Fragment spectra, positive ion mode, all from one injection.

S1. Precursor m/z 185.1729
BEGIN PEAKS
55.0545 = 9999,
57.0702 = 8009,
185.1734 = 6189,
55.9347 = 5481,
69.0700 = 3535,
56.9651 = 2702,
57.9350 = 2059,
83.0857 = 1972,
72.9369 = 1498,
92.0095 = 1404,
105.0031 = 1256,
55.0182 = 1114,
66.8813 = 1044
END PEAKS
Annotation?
Ion formula C11H22NO+; adduct and structure open. What was isolated is the M+1 isotope of that ion. (p = 0.90). tR 195 s.

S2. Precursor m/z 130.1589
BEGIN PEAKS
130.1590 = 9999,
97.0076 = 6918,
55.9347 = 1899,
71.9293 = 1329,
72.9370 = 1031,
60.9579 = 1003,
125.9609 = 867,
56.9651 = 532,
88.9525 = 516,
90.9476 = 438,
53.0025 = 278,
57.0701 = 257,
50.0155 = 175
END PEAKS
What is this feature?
Tentative composition C8H20N+. This spectrum alone may not be enough to confirm it. Some main peaks are unassigned, so the spectrum may be mixed. tR 197 s.

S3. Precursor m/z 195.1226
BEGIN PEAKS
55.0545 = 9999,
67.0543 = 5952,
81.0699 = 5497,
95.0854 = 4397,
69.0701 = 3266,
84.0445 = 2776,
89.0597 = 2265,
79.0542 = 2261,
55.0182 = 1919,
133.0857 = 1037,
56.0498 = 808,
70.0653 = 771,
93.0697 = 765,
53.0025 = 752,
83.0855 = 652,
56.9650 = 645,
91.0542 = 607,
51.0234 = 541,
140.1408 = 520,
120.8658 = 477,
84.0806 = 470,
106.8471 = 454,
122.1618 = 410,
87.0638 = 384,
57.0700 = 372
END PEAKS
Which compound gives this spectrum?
Tentative composition C8H19O5+. (p = 0.75). tR 202 s.
Peaks: 51.0234 = C4H3+; 53.0025 = C3HO+; 55.0182 = C3H3O+; 55.0545 = C4H7+; 67.0543 = C5H7+; 69.0701 = C5H9+; 79.0542 = C6H7+; 81.0699 = C6H9+; 83.0855 = C6H11+; 89.0597 = C4H9O2+; 91.0542 = C7H7+; 93.0697 = C7H9+; 95.0854 = C7H11+; 133.0857 = C6H13O3+

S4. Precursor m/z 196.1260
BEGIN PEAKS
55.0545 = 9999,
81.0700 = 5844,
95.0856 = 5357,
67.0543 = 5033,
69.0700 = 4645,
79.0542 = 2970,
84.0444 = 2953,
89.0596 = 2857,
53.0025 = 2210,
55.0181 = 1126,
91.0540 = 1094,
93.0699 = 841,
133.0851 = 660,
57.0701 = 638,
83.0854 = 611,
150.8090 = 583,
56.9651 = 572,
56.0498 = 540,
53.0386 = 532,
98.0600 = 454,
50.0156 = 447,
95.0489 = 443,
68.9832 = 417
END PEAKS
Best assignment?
Tentative composition C8H19O5+. What was isolated is the M+1 isotope of that ion. (p = 0.66). tR 205 s.

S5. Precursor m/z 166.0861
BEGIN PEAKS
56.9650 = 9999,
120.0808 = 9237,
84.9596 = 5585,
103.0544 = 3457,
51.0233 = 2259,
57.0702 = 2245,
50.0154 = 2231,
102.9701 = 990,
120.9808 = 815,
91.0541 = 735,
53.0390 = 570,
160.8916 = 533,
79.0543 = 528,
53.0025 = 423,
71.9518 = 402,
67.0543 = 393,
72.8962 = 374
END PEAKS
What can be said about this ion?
Ion formula C9H12NO2+; adduct and structure open. (p = 1.00). tR 207 s.
Peaks: 50.0154 = C4H2+•; 51.0233 = C4H3+; 53.0025 = C3HO+; 53.0390 = C4H5+; 57.0702 = C4H9+; 79.0543 = C6H7+; 91.0541 = C7H7+; 103.0544 = C8H7+; 120.0808 = C8H10N+

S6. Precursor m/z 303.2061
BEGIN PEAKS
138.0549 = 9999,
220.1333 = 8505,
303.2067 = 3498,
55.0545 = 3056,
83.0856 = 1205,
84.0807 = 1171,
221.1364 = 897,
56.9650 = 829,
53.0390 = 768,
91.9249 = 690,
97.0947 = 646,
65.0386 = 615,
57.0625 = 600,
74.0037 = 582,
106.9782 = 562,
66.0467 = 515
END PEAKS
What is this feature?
Tentative composition C18H27N2O2+. (p = 0.85). tR 211 s.
Peaks: 53.0390 = C4H5+; 55.0545 = C4H7+; 65.0386 = C5H5+; 83.0856 = C6H11+; 84.0807 = C5H10N+; 138.0549 = C7H8NO2+; 220.1333 = C13H18NO2+; 303.2067 = C18H27N2O2+ precursor

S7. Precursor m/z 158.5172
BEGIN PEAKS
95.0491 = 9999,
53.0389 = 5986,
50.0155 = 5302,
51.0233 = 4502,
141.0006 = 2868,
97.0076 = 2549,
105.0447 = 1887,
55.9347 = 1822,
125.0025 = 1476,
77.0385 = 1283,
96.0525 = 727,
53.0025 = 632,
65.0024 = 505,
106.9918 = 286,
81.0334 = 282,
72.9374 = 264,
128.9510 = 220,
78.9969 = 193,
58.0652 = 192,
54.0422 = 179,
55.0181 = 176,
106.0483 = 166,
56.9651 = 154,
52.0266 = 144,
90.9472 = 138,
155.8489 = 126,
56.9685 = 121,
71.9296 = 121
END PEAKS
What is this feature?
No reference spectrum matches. No formula scored well. tR 216 s.

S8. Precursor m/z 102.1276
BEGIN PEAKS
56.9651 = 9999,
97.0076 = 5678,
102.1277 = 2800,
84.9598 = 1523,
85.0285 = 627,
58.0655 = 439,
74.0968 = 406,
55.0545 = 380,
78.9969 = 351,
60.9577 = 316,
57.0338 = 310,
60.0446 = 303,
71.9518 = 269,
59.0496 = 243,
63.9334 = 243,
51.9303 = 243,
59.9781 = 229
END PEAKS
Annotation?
Tentative composition C6H16N+. Some main peaks are unassigned, so the spectrum may be mixed. tR 220 s.

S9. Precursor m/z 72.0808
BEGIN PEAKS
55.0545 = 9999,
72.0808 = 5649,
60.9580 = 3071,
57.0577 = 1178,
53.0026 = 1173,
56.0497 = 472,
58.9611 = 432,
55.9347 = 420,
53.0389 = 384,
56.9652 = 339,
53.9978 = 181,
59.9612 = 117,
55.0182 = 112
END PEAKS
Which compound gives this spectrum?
Ion C4H10N+, likely [M+H]+ of C4H9N; structure open. (p = 0.99). tR 229 s.
Peaks: 55.0545 = C4H7+; 56.0497 = C3H6N+; 72.0808 = C4H10N+ precursor
Possible structures for C4H9N [M+H]+ (probability): Pyrrolidine, C1CCNC1: 12%; 2,3-dimethylaziridine, CC1NC1C: 4%; 2,2-dimethylaziridine, CC1(C)CN1: 4%; butan-2-imine, CCC(C)=N: 3%; other: 77%

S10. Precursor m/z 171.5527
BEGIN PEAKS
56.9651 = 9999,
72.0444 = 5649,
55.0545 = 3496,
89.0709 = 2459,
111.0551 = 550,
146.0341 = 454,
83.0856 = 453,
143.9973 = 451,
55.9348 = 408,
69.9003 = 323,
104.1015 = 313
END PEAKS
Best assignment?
Reads as inorganic or metal-containing ion. This scan alone may not settle the call. (p = 0.78). tR 232 s.

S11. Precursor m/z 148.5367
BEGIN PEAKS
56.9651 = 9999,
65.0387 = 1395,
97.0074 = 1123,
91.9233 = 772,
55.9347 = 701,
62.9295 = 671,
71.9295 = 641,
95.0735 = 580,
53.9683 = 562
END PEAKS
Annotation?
Reads as inorganic or metal-containing ion. (p = 0.80). tR 233 s.

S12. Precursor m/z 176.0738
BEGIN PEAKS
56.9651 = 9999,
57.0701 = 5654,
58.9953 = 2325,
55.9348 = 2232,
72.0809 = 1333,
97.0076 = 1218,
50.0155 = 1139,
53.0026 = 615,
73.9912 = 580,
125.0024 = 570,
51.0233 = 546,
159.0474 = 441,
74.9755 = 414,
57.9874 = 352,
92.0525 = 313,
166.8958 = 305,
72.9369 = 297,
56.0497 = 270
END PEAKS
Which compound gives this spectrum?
Tentative composition C7H14NO2S+. Some main peaks are unassigned, so the spectrum may be mixed. tR 240 s.

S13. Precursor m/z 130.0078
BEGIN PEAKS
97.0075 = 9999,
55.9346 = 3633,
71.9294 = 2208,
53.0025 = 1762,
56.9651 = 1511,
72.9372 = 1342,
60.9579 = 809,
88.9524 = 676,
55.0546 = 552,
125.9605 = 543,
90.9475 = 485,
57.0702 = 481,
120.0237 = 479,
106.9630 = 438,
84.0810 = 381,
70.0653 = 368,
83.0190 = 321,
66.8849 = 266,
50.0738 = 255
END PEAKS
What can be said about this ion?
Reads as inorganic or metal-containing ion. (p = 0.80). tR 241 s.

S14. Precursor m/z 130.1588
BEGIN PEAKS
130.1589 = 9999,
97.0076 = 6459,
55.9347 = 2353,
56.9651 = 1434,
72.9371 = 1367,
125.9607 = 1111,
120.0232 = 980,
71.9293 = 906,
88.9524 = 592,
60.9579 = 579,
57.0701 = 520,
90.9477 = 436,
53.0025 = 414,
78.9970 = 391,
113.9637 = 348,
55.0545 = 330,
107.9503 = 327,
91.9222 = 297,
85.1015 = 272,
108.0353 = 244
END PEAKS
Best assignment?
Tentative composition C8H20N+. This scan alone may not settle the call. Some main peaks are unassigned, so the spectrum may be mixed. tR 243 s.

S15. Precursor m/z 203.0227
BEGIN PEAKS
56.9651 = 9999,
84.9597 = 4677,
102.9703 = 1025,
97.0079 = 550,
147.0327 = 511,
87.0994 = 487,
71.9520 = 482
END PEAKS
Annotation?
Reads as inorganic or metal-containing ion. (p = 0.80). tR 244 s.

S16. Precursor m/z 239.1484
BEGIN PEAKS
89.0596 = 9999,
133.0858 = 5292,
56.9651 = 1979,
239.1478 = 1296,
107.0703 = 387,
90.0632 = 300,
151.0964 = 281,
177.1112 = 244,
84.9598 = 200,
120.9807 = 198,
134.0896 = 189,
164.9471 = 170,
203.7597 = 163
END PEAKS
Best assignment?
Likely pentaethylene glycol, OCCOCCOCCOCCOCCO (C10H22O6, [M+H]+). Class: Organooxygen compounds. (p = 0.83). tR 251 s.
Peaks: 89.0596 = C4H9O2+ from *CCOCCO; 133.0858 = C6H13O3+ from *CCOCCOCCO; 239.1478 = C10H23O6+ precursor
Possible structures for C10H22O6 [M+H]+ (probability): pentaethylene glycol, OCCOCCOCCOCCOCCO: 83%; other: 17%

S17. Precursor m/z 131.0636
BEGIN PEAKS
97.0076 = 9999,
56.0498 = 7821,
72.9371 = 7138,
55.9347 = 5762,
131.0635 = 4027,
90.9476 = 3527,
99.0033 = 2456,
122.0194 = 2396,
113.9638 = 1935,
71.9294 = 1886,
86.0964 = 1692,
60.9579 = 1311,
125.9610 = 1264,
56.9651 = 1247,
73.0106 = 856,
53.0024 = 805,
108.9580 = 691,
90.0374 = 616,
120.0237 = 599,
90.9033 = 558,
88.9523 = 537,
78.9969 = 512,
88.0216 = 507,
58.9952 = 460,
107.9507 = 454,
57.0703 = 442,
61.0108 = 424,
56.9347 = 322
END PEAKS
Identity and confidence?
Tentative composition C5H11N2S+. This spectrum alone may not be enough to confirm it. Some main peaks are unassigned, so the spectrum may be mixed. tR 252 s.

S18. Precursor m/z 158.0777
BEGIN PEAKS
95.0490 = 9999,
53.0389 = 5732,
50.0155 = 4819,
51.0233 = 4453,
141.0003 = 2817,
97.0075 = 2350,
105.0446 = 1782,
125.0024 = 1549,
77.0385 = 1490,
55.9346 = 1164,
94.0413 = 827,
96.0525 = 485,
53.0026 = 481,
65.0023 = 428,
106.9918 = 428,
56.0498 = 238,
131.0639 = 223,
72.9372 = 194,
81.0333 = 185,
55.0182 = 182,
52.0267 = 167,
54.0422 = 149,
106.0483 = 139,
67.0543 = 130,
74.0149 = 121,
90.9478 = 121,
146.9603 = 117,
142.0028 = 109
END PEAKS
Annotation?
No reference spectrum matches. No formula scored well. tR 253 s.

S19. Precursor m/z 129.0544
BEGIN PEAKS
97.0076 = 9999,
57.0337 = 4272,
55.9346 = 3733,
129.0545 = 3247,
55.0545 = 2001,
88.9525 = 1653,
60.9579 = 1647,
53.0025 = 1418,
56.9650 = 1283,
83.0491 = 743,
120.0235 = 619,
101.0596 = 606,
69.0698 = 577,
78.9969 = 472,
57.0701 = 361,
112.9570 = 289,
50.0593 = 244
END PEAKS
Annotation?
Tentative composition C6H9O3+. This spectrum alone may not be enough to confirm it. Some main peaks are unassigned, so the spectrum may be mixed. tR 253 s.

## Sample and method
Organism or sample type: Homo sapiens
Instrument: Q Exactive
This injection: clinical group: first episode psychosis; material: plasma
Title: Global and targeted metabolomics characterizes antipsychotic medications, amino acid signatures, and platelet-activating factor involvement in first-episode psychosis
